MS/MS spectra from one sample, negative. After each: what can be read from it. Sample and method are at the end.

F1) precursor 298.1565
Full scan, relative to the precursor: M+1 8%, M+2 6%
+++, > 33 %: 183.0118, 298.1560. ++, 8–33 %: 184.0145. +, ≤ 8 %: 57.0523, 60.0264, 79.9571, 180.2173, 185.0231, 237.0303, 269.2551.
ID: Likely formula C16H26O3S ([M-H]-, ion C16H25O3S-). Likely class: Benzene and substituted derivatives. The selected precursor is its M+1 isotope peak. Confidence 0.93. Eluted at 10.0 min. Energy setting: 35.

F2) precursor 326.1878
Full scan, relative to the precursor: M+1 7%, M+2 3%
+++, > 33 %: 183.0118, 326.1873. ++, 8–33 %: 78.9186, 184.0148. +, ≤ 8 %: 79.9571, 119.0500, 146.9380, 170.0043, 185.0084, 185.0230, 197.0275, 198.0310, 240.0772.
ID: Tentatively 4-dodecan-6-ylbenzenesulfonic acid, CCCCCCC(CCCCC)c1ccc(S(=O)(=O)O)cc1 or a related isomer (C18H30O3S, [M-H]-). Likely class: Benzene and substituted derivatives. The selected precursor is its M+1 isotope peak. Confidence 0.51. Eluted at 10.0 min. Energy setting: 35.

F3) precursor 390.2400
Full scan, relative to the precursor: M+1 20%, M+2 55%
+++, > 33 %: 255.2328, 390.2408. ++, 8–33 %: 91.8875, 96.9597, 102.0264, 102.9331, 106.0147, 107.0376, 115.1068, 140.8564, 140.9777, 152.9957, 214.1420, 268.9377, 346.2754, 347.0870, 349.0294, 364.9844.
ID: Best ion formula, uncertain: C21H32N3O4-. A better scan would help confirm this. Eluted at 10.0 min. Energy setting: 35.

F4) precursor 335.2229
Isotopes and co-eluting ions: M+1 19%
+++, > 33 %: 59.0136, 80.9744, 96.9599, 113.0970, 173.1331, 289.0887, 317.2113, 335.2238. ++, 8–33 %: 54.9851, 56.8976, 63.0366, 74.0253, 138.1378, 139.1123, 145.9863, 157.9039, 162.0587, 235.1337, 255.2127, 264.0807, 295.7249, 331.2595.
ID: Likely formula C20H32O4 ([M-H]-, ion C20H31O4-). Much of the strong signal is not assigned to this ion. Eluted at 10.0 min. Energy setting: 35.

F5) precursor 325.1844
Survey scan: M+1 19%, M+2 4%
+++, > 33 %: 183.0119 [C8H7O3S-], 325.1841 [C18H29O3S- (precursor)]. +, ≤ 8 %: 170.0040, 184.0198 [C8H8O3S-•], 197.0275 [C9H9O3S-], 198.0353.
ID: Tentatively 4-dodecan-6-ylbenzenesulfonic acid, CCCCCCC(CCCCC)c1ccc(S(=O)(=O)O)cc1 or a related isomer (C18H30O3S, [M-H]-). Likely class: Benzene and substituted derivatives. Confidence 0.52. Eluted at 10.0 min. Energy setting: 35.
Candidates for C18H30O3S [M-H]-, with the chance of each: 4-dodecan-3-ylbenzenesulfonic acid, CCCCCCCCCC(CC)c1ccc(S(=O)(=O)O)cc1 0.30; 4-dodecan-2-ylbenzenesulfonic acid, CCCCCCCCCCC(C)c1ccc(S(=O)(=O)O)cc1 0.09; 4-dodecan-6-ylbenzenesulfonic acid, CCCCCCC(CCCCC)c1ccc(S(=O)(=O)O)cc1 0.03; 4-(4,6,8-trimethylnonan-3-yl)benzenesulfonic acid, CCC(c1ccc(S(=O)(=O)O)cc1)C(C)CC(C)CC(C)C 0.03; not listed 0.55

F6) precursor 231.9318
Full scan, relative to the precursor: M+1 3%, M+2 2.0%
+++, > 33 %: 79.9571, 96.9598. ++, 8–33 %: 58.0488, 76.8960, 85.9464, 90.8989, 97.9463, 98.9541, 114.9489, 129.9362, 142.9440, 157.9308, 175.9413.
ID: Reads as inorganic or metal-containing ion. Confidence 0.80. Eluted at 10.1 min. Energy setting: 35.

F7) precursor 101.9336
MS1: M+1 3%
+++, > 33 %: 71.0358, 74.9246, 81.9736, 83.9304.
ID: Reads as inorganic or metal-containing ion. Confidence 0.65. Eluted at 10.0 min. Energy setting: 35.

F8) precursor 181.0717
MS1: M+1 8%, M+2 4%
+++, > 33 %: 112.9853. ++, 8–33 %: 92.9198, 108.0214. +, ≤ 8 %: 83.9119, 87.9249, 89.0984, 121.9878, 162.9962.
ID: Best ion formula, uncertain: C6H13O6-. A better scan would help confirm this. Much of the strong signal is not assigned to this ion. Eluted at 10.0 min. Energy setting: 35.

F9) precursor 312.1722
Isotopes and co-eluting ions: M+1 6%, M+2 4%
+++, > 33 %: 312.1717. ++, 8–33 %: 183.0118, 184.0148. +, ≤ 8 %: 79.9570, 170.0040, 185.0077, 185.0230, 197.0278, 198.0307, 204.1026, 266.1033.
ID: Likely formula C17H28O3S ([M-H]-, ion C17H27O3S-). Likely class: Benzene and substituted derivatives. The selected precursor is its M+1 isotope peak. Confidence 0.93. Eluted at 10.1 min. Energy setting: 35.

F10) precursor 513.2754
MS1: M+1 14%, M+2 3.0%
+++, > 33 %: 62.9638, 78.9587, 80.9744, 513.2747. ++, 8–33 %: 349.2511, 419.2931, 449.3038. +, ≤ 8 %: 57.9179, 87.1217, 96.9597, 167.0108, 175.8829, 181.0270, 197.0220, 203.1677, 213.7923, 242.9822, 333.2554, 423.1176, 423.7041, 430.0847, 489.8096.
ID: Tentative formulas, best first: C23H47O8P2- (score 0.86, explains 76%). If C23H47O8P2-: main product ions: 419.2931 C22H44O5P-, 349.2511 C18H38O4P-, 167.0108 C4H8O5P-, 80.9744 H2O3P-, 78.9587 O3P-. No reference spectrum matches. Eluted at 10.0 min. Energy setting: 35.

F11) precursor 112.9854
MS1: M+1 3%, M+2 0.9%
+++, > 33 %: 68.9954 [CF3-]. +, ≤ 8 %: 84.9905 [CF3O-], 108.1478, 112.9852 [C2F3O2- (precursor)].
ID: Likely Trifluoroacetic acid, O=C(O)C(F)(F)F (C2HF3O2, [M-H]-). Likely class: Carboxylic acids and derivatives. Confidence 0.81. Eluted at 10.0 min. Energy setting: 35.
Candidates for C2HF3O2 [M-H]-, with the chance of each: Trifluoroacetic acid, O=C(O)C(F)(F)F 0.81; not listed 0.19

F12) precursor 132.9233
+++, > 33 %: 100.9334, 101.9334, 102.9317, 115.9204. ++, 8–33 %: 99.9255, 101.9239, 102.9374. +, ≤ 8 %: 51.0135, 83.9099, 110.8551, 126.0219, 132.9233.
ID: Reads as inorganic or metal-containing ion. Confidence 0.80. Eluted at 9.9 min. Energy setting: 35.

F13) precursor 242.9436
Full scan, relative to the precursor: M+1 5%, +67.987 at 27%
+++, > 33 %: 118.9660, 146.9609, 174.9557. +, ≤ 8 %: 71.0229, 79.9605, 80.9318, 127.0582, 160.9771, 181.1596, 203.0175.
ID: Reads as inorganic or metal-containing ion. A better scan would help confirm this. Confidence 0.78. Eluted at 10.0 min. Energy setting: 35.

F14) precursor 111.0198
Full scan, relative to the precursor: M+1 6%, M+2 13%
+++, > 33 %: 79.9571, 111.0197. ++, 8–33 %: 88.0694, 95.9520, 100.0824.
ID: Reads as inorganic or metal-containing ion. Confidence 0.65. Eluted at 10.0 min. Energy setting: 35.

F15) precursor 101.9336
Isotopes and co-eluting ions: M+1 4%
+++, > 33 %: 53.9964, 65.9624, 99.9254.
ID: Reads as inorganic or metal-containing ion. A better scan would help confirm this. Confidence 0.78. Eluted at 10.0 min. Energy setting: 35.

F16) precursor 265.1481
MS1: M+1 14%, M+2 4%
+++, > 33 %: 96.9598 [HO4S-], 265.1477 [C12H25O4S- (precursor)]. +, ≤ 8 %: 79.9571, 204.1026.
ID: [M-H]- of C12H26O4S; probably Dodecyl sulfate, CCCCCCCCCCCCOS(=O)(=O)O or a near isomer. Likely class: Organic sulfuric acids and derivatives. Confidence 0.80. Eluted at 10.0 min. Energy setting: 35.
Candidates for C12H26O4S [M-H]-, with the chance of each: Dodecyl sulfate, CCCCCCCCCCCCOS(=O)(=O)O 0.80; not listed 0.20

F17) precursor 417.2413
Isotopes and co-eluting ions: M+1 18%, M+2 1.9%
+++, > 33 %: 281.2485 [C18H33O2-]. ++, 8–33 %: 152.9956 [C3H6O5P-], 417.2414 [C21H38O6P- (precursor)]. +, ≤ 8 %: 78.9589.
ID: Tentatively CPA(18:1(9Z)/0:0), CCCCCCCCC=CCCCCCCCC(=O)OCC1COP(=O)(O)O1 or a related isomer (C21H39O6P, [M-H]-). Likely class: Glycerophospholipids. Confidence 0.66. Eluted at 10.0 min. Energy setting: 35.
Candidates for C21H39O6P [M-H]-, with the chance of each: CPA(18:1(9Z)/0:0), CCCCCCCCC=CCCCCCCCC(=O)OCC1COP(=O)(O)O1 0.66; not listed 0.34

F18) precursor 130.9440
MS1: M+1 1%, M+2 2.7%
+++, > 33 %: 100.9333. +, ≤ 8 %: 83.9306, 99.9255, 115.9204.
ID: Reads as inorganic or metal-containing ion. Confidence 0.80. Eluted at 10.0 min. Energy setting: 35.

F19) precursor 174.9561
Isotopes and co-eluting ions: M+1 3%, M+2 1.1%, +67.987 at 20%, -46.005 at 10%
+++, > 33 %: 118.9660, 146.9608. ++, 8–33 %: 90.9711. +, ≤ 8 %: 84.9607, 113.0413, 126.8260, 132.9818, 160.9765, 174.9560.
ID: Reads as calcium adduct ion (CaC3H3O6-). Confidence 0.89. Eluted at 10.1 min. Energy setting: 35.

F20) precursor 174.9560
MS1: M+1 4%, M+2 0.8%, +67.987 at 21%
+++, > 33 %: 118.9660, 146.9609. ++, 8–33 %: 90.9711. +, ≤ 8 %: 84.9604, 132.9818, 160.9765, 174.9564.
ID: Reads as calcium adduct ion (CaC3H3O6-). Confidence 0.89. Eluted at 10.0 min. Energy setting: 35.

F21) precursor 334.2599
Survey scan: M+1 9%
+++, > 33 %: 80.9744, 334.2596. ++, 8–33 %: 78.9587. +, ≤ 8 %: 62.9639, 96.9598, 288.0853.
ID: Likely formula C18H39O3P ([M-H]-, ion C18H38O3P-). The selected precursor is its M+1 isotope peak. Confidence 0.88. Eluted at 10.0 min. Energy setting: 35.

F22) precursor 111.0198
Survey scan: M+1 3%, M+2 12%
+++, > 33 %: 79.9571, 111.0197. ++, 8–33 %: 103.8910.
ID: Reads as inorganic or metal-containing ion. A better scan would help confirm this. Confidence 0.78. Eluted at 9.9 min. Energy setting: 35.

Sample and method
Sample origin: Homo sapiens
Mass spectrometer: Thermo Fusion Tribrid Orbitrap
Study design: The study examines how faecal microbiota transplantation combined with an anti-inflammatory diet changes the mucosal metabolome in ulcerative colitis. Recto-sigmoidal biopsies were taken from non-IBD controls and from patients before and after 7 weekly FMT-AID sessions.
Clinical group: ulcerative colitis
Material: colon biopsy
Treatment: before FMT-AID
Run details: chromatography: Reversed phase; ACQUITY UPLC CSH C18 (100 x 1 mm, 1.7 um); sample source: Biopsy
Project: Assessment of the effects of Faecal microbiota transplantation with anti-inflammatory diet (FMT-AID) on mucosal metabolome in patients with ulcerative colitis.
